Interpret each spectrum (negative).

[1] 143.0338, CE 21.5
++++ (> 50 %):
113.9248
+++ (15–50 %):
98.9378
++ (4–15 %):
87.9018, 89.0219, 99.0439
Reads as inorganic or metal-containing ion. A better scan would help confirm this. Confidence 0.78. The spectrum may be mixed. RT = 20.9 min

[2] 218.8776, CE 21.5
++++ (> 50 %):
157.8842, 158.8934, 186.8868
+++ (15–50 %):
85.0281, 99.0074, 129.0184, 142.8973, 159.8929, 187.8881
Reads as inorganic or metal-containing ion. Confidence 0.80. RT = 20.9 min

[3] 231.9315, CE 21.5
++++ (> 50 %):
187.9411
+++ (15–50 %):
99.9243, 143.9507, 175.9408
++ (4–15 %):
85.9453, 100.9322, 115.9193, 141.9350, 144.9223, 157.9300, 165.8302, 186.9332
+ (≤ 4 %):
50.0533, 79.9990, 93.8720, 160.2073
Reads as inorganic or metal-containing ion. Confidence 0.80. RT = 20.9 min

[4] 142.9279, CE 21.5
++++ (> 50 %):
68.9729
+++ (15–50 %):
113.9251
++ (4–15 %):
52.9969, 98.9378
Reads as inorganic or metal-containing ion. Confidence 0.80. RT = 21.0 min

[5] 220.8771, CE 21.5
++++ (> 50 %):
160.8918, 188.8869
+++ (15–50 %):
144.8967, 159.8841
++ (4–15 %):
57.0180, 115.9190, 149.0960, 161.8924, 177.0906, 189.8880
Reads as inorganic or metal-containing ion. Confidence 0.80. RT = 21.0 min

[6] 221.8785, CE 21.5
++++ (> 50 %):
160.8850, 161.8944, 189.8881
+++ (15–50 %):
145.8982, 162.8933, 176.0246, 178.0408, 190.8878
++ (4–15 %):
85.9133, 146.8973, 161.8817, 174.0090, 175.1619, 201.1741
Reads as inorganic or metal-containing ion. Confidence 0.80. RT = 21.0 min

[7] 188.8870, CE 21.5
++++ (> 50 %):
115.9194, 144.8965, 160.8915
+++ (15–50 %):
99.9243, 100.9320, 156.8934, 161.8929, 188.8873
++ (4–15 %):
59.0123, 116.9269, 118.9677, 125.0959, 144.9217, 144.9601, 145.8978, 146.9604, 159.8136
Reads as inorganic or metal-containing ion. Confidence 0.80. RT = 21.0 min

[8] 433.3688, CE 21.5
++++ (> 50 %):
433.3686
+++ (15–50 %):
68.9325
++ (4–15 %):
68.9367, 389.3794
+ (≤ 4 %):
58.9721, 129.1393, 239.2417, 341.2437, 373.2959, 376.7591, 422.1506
Ion formula C28H49O3-; adduct and structure open. A better scan would help confirm this. RT = 21.1 min

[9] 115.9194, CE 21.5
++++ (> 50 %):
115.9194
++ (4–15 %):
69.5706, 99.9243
Reads as inorganic or metal-containing ion. A better scan would help confirm this. Confidence 0.78. RT = 21.1 min

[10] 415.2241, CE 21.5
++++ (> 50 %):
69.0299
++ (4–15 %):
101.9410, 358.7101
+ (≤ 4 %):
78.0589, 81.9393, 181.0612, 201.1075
Ion formula probably C23H31N2O5-. A better scan would help confirm this. Some main peaks are unassigned, so the spectrum may be mixed. RT = 21.1 min

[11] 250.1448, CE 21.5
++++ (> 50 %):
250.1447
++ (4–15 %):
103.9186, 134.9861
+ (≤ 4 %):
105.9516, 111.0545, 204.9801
Reads as inorganic or metal-containing ion. A better scan would help confirm this. Confidence 0.78. RT = 21.1 min

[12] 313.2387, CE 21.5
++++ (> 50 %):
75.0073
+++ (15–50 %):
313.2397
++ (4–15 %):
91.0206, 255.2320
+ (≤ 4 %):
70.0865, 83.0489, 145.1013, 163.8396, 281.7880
Ion C18H33O4-, likely [M-H]- of C18H34O4; structure open. Some main peaks are unassigned, so the spectrum may be mixed. RT = 21.1 min

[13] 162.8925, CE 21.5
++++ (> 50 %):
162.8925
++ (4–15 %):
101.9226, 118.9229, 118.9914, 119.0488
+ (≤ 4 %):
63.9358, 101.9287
Reads as inorganic or metal-containing ion. A better scan would help confirm this. Confidence 0.78. RT = 21.1 min

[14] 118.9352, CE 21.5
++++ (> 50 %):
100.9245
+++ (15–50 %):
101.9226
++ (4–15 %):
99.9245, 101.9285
Reads as inorganic or metal-containing ion. Confidence 0.80. The spectrum may be mixed. RT = 21.1 min

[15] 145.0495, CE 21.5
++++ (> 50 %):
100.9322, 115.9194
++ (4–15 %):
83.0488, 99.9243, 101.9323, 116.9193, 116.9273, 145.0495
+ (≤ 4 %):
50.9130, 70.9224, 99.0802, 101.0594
Reads as inorganic or metal-containing ion. Confidence 0.80. The spectrum may be mixed. RT = 21.1 min

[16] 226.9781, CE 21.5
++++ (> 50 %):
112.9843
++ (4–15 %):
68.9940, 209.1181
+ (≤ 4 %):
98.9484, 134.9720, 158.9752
Reads as inorganic or metal-containing ion. A better scan would help confirm this. Confidence 0.78. RT = 21.1 min

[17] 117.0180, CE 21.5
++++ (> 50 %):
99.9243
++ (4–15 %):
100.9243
Reads as inorganic or metal-containing ion. A better scan would help confirm this. Confidence 0.78. The spectrum may be mixed. RT = 21.1 min

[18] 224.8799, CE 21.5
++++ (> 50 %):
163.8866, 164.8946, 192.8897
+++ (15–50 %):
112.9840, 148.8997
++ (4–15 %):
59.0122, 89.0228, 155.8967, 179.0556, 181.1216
Reads as inorganic or metal-containing ion. Confidence 0.80. RT = 21.1 min

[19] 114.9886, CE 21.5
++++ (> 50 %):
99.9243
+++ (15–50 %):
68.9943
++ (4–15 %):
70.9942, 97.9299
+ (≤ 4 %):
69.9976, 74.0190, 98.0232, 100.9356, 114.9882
Reads as inorganic or metal-containing ion. A better scan would help confirm this. Confidence 0.78. The spectrum may be mixed. RT = 21.1 min

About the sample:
Sample origin: Solanum lycopersicum
MS platform: Thermo Q Exactive Plus Orbitrap
Preparation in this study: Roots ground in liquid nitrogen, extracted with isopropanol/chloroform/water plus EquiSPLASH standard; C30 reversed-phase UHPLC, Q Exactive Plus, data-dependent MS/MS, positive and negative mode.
Treatment: hypoxia (48 h waterlogging)
Extract: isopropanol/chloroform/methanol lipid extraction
Method: C30 reversed phase, negative mode
Strain: Moneymaker
Material: roots
Title: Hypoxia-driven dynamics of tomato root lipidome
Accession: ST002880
